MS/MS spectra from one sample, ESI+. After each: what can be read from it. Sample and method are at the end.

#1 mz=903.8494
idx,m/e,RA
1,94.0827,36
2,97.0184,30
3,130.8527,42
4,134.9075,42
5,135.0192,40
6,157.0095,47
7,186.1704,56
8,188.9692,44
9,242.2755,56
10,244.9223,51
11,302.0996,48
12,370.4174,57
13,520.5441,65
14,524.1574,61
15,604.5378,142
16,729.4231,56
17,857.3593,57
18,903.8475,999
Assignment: Composition C60H112NaO3+; not identified further. Another ion of the same compound would help confirm this. Eluted at 14.2 min. Energy setting: 35.

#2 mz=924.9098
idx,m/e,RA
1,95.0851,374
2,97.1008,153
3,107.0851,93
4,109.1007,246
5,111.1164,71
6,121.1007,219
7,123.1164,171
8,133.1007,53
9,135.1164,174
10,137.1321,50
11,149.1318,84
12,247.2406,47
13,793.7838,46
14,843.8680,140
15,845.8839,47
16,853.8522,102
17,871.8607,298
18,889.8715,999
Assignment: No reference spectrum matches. No formula scored well. Losses from the precursor: H2O + NH3 to 889.8715. Low-mass fragments fit 149.1318 C11H17+, 137.1321 C10H17+, 135.1164 C10H15+, 123.1164 C9H15+, 121.1007 C9H13+, 111.1164 C8H15+, 109.1007 C8H13+, 107.0851 C8H11+, 97.1008 C7H13+, 95.0851 C7H11+. Eluted at 14.2 min. Energy setting: 35.

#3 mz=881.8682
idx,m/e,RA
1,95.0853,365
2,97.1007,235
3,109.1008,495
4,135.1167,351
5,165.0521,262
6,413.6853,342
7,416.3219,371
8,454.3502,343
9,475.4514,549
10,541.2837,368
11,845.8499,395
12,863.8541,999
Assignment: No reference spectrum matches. No formula scored well. Low-mass fragments fit 135.1167 C10H15+, 109.1008 C8H13+, 97.1007 C7H13+, 95.0853 C7H11+. Eluted at 14.2 min. Energy setting: 35.

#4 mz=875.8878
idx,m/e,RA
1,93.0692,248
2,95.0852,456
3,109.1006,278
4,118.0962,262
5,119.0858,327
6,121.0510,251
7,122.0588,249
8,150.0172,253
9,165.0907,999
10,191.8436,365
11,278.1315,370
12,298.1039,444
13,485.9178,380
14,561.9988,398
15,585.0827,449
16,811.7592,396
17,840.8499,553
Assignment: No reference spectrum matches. No formula scored well. Losses from the precursor: H2O + NH3 to 840.8499. Low-mass fragments fit 165.0907 C10H13O2+, 109.1006 C8H13+, 95.0852 C7H11+, 93.0692 C7H9+. Eluted at 14.2 min. Energy setting: 35.

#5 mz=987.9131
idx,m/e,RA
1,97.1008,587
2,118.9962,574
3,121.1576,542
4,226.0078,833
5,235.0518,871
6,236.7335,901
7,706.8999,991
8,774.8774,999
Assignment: Composition C63H120NO6+; not identified further. What was isolated is the M+1 isotope of that ion. Eluted at 14.3 min. Energy setting: 35.

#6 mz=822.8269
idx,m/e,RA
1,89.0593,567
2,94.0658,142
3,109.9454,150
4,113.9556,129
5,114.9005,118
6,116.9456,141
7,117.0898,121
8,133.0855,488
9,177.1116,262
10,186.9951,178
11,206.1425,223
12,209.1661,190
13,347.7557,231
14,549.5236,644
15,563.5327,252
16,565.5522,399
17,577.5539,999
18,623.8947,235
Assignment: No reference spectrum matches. No formula scored well. Low-mass fragments fit 89.0593 C4H9O2+. The spectrum may be mixed. Eluted at 14.3 min. Energy setting: 35.

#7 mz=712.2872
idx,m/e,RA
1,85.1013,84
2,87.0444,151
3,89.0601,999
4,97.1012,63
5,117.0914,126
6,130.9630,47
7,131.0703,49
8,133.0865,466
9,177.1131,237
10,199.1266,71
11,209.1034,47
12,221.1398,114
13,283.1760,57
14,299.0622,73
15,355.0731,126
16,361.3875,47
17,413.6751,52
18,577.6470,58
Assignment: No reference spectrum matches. No formula scored well. Low-mass fragments fit 97.1012 C7H13+, 85.1013 C6H13+. The spectrum may be mixed. Eluted at 14.3 min. Energy setting: 35.

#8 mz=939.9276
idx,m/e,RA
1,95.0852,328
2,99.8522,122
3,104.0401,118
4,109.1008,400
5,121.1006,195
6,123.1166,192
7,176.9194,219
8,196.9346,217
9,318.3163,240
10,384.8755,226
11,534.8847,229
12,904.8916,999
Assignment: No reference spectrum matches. No formula scored well. Losses from the precursor: H2O + NH3 to 904.8916. Low-mass fragments fit 123.1166 C9H15+, 121.1006 C9H13+, 109.1008 C8H13+, 95.0852 C7H11+. Eluted at 14.4 min. Energy setting: 35.

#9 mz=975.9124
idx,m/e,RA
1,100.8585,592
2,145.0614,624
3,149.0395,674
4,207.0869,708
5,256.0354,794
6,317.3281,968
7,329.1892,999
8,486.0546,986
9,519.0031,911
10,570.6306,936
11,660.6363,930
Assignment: Ion formula probably C62H120NO6+. What was isolated is the M+1 isotope of that ion. The spectrum may be mixed. Eluted at 14.4 min. Energy setting: 35.

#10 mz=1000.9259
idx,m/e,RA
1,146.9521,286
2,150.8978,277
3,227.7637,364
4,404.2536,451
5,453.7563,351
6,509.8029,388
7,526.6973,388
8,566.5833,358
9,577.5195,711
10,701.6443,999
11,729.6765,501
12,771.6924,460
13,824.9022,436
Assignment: Ion formula probably C64H122NO6+. Eluted at 14.4 min. Energy setting: 35.

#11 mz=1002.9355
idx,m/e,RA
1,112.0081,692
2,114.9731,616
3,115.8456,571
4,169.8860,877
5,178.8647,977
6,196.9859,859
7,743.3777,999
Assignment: Ion formula probably C64H122NO6+. What was isolated is the M+2 isotope of that ion. Eluted at 14.5 min. Energy setting: 35.

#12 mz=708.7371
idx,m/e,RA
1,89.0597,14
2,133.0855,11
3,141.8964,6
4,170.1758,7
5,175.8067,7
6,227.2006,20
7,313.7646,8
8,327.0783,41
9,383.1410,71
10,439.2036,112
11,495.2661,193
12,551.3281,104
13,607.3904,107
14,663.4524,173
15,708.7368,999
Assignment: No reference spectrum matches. No formula scored well. Low-mass fragments fit 89.0597 C4H9O2+. The spectrum may be mixed. Eluted at 14.6 min. Energy setting: 35.

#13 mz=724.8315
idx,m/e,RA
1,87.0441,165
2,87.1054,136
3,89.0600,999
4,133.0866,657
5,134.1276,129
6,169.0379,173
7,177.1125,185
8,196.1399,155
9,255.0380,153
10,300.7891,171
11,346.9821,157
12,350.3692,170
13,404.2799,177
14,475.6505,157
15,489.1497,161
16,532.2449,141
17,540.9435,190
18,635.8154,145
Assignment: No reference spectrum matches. No formula scored well. Low-mass fragments fit 89.0600 C4H9O2+, 87.0441 C4H7O2+. Eluted at 14.6 min. Energy setting: 35.

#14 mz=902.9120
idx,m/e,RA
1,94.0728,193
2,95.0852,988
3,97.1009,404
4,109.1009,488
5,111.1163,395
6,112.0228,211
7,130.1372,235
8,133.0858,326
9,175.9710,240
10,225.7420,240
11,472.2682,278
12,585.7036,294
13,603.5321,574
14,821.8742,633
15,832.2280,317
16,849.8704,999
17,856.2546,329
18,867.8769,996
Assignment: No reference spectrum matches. No formula scored well. Low-mass fragments fit 111.1163 C8H15+, 109.1009 C8H13+, 97.1009 C7H13+, 95.0852 C7H11+. Eluted at 14.6 min. Energy setting: 35.

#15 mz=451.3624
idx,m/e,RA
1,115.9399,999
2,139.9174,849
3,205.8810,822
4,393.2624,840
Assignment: Ion formula probably C24H51O7+. Another ion of the same compound would help confirm this. Some main peaks are unassigned, so the spectrum may be mixed. Eluted at 14.6 min. Energy setting: 35.

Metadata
Species: Homo sapiens
Mass spectrometer: Obitrap ID-X Tribrid
Sample metadata: material: tibial bone; method: reversed-phase C18, positive ESI, lipidomics; decomposition stage: Skeletonised; time: 219 days post-mortem; clinical group: deceased body donor
Title: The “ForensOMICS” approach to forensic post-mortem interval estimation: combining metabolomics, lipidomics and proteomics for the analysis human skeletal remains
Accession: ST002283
